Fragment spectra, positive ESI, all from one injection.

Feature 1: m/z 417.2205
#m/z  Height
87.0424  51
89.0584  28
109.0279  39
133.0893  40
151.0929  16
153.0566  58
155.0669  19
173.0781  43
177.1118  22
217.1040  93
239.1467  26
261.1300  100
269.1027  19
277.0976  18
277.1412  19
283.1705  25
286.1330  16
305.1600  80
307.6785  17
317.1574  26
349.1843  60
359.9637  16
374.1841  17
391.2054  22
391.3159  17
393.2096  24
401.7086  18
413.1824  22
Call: Small ions: 89.0584 C4H9O2+, 87.0424 C4H7O2+. No formula scored well. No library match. Observed at 3.1 min.

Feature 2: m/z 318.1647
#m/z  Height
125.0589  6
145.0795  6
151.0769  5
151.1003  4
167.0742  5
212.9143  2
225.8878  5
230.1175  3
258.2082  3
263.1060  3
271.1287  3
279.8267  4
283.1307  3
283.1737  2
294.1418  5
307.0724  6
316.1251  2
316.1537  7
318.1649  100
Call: Best ion formula, uncertain: C16H25NNaO4+. This ion alone may not settle the call. Observed at 3.0 min.

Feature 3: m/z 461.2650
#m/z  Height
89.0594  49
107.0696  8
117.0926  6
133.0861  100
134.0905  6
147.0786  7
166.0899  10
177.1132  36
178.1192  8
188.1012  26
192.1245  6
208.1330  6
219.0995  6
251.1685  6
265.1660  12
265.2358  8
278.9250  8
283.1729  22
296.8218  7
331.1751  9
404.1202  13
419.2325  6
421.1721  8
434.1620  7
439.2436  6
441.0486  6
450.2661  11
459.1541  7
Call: Small ions: 107.0696 C4H11O3+, 89.0594 C4H9O2+. No formula scored well. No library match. Observed at 3.4 min.

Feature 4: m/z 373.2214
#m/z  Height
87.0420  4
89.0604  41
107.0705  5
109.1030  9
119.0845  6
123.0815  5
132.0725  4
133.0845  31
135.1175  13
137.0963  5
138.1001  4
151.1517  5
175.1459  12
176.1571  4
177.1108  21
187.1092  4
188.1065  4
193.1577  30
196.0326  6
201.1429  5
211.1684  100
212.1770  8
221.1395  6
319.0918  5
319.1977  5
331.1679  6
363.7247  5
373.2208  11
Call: Best ion formula, uncertain: C19H33O7+. Observed at 3.1 min.
Fragment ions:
  89.0604 C4H9O2+
  107.0705 C4H11O3+
  109.1030 C8H13+
  119.0845 C9H11+
  123.0815 C8H11O+
  133.0845 C6H13O3+
  135.1175 C10H15+
  137.0963 C9H13O+
  177.1108 C8H17O4+
  193.1577 C13H21O+
  211.1684 C13H23O2+
  221.1395 C10H21O5+
  373.2208 precursor

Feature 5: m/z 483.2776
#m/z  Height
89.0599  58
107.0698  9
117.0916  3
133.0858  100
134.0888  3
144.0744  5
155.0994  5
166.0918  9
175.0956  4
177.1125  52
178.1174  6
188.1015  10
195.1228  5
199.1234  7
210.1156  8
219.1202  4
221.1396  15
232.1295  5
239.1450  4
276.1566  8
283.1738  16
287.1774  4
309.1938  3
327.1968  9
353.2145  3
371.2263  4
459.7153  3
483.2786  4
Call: Small ions: 107.0698 C4H11O3+, 89.0599 C4H9O2+. No formula scored well. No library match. Observed at 3.4 min.

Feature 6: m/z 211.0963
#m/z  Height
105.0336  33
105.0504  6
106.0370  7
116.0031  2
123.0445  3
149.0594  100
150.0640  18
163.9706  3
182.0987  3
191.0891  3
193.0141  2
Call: [M+H]+ of C11H14O4; best candidate, uncertain: 2-(2-Hydroxyethoxy)ethyl benzoate, O=C(OCCOCCO)c1ccccc1. This scan alone may not settle the call. Observed at 3.3 min.
Fragment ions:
  105.0336 C7H5O+
  149.0594 C9H9O2+ loss of C2H6O2
Structure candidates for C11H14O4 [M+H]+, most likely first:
  2-(2-Hydroxyethoxy)ethyl benzoate, O=C(OCCOCCO)c1ccccc1 0.52
  none of these 0.48

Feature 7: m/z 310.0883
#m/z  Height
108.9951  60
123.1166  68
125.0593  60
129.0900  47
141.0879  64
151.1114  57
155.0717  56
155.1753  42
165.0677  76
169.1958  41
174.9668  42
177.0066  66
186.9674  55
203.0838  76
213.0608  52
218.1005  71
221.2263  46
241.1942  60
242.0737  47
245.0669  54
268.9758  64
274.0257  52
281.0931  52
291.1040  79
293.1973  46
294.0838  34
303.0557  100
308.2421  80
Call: No formula scored well. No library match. Observed at 3.1 min.

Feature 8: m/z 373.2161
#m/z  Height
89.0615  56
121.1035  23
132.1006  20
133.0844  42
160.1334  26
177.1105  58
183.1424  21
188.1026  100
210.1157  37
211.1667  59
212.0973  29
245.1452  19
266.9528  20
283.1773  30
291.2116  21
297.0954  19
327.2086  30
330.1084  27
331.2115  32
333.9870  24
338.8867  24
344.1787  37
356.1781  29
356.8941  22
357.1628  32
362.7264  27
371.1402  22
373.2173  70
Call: Neutral losses: CH2O2 to 327.2086. Small ions: 89.0615 C4H9O2+. No formula scored well. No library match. Observed at 3.2 min.

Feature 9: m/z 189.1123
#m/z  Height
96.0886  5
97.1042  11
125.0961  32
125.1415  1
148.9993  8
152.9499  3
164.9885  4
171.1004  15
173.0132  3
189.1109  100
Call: [M+H]+ of C9H16O4; a weak lead is Azelaic acid, O=C(O)CCCCCCCC(=O)O or something close to it. This scan alone may not settle the call. Observed at 3.1 min.
Fragment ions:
  125.0961 C8H13O+ loss of CH2O2 + H2O
  171.1004 C9H15O3+ loss of H2O
  189.1109 precursor
Structure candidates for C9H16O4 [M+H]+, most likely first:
  Azelaic acid, O=C(O)CCCCCCCC(=O)O 0.46
  none of these 0.54

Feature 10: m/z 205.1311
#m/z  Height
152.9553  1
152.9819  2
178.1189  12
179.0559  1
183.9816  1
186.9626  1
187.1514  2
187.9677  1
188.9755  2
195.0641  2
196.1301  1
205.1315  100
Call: Ion formula C10H18N2NaO+; adduct and structure open. This scan alone may not settle the call. Observed at 3.2 min.
Fragment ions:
  178.1189 C9H17NNaO+ loss of HCN
  205.1315 precursor

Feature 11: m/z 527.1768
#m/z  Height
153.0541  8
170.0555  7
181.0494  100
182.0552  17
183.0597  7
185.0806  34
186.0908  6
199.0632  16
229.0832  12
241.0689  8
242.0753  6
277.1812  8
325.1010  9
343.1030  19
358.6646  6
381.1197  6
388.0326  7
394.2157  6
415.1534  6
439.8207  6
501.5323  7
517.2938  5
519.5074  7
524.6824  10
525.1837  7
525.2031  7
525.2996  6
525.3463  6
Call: Best ion formula, uncertain: C24H31O13+. Observed at 3.3 min.
Fragment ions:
  153.0541 C8H9O3+
  181.0494 C9H9O4+
  185.0806 C9H13O4+
  241.0689 C11H13O6+
  277.1812 C17H25O3+
  343.1030 C15H19O9+
  381.1197 C18H21O9+
Structure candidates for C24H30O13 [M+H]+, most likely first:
  COc1cc(C(=O)OCC2OC(Oc3cc(OC)c(OC)c(OC)c3)C(O)C(O)C2O)cc(OC)c1O 0.14
  none of these 0.86

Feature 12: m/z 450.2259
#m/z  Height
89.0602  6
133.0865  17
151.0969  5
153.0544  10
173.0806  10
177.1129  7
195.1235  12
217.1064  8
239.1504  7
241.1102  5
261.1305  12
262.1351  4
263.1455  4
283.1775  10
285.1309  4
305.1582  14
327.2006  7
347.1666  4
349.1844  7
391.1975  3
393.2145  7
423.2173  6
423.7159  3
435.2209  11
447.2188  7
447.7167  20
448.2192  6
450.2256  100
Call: Neutral losses: HCN to 423.2173. Small ions: 89.0602 C4H9O2+. No formula scored well. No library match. Observed at 3.1 min.

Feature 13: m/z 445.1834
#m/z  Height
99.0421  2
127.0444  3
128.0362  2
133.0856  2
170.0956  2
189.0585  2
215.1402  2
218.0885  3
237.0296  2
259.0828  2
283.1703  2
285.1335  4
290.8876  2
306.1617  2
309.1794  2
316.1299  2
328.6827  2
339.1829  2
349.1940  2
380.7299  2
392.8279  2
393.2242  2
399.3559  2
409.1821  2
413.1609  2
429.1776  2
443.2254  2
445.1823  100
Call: Best ion formula, uncertain: C22H30NaO8+. This ion alone may not settle the call. Observed at 3.1 min.

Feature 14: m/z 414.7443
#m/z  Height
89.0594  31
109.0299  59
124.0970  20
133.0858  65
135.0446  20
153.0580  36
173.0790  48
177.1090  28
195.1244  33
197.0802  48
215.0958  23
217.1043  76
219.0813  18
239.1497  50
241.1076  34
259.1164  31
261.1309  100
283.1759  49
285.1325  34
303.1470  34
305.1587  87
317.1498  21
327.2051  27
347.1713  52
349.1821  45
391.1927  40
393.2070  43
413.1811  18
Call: Small ions: 89.0594 C4H9O2+. No formula scored well. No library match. Observed at 3.0 min.

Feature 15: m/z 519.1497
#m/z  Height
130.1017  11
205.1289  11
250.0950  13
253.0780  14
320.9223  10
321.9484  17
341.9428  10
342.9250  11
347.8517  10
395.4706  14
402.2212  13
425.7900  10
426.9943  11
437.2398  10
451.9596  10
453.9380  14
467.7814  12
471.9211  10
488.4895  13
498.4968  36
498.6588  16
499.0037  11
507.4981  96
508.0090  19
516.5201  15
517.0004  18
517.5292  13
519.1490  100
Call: Best ion formula, uncertain: C23H28NaO12+. This ion alone may not settle the call. Some main peaks are unassigned, so the spectrum may be mixed. Observed at 3.3 min.

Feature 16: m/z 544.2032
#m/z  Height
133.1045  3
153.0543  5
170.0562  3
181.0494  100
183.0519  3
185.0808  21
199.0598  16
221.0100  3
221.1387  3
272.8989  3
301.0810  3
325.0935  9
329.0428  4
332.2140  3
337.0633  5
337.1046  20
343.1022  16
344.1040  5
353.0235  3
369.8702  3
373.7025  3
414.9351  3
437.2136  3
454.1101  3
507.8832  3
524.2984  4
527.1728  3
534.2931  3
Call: C24H34NO13+; most likely C24H30O13 as [M+NH4]+. No structure assigned. Observed at 3.3 min.
Fragment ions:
  153.0543 C8H9O3+
  181.0494 C9H9O4+
  185.0808 C9H13O4+
  199.0598 C9H11O5+
  325.0935 C15H17O8+
  343.1022 C15H19O9+
Structure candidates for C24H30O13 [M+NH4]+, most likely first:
  COc1cc(C(=O)OCC2OC(Oc3cc(OC)c(OC)c(OC)c3)C(O)C(O)C2O)cc(OC)c1O 0.20
  none of these 0.80

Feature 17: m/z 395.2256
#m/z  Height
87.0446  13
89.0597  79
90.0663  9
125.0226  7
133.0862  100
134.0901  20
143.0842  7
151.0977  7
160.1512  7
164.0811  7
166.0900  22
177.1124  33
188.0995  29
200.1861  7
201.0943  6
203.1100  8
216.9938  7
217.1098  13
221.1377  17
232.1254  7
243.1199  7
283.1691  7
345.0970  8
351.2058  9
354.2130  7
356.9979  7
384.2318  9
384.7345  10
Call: Small ions: 89.0597 C4H9O2+, 87.0446 C4H7O2+. No formula scored well. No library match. Observed at 3.2 min.

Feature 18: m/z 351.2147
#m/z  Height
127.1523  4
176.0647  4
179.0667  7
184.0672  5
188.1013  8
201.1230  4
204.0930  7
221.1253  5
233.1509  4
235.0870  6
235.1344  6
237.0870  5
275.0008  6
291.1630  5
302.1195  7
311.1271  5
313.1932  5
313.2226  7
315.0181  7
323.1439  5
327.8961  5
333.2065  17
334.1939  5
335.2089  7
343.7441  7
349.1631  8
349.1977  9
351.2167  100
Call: Best ion formula, uncertain: C18H32NaO5+. The call may need more than this one scan. Observed at 3.4 min.

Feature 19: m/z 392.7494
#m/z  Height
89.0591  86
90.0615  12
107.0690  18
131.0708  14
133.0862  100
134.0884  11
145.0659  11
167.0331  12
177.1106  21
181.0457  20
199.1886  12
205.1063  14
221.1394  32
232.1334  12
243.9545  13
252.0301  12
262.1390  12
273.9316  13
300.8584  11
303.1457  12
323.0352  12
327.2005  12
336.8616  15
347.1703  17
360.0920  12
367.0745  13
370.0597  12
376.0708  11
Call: Small ions: 107.0690 C4H11O3+, 89.0591 C4H9O2+. No formula scored well. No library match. Observed at 3.2 min.

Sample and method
Organism or sample type: Homo sapiens
Acquired on: maXis
Method: C18 reverse phase, ESI positive, maXis
Extract: ethanol-water 1:1
Material: facial skin swab
Clinical group: healthy
Data set: Shiseido skin samples
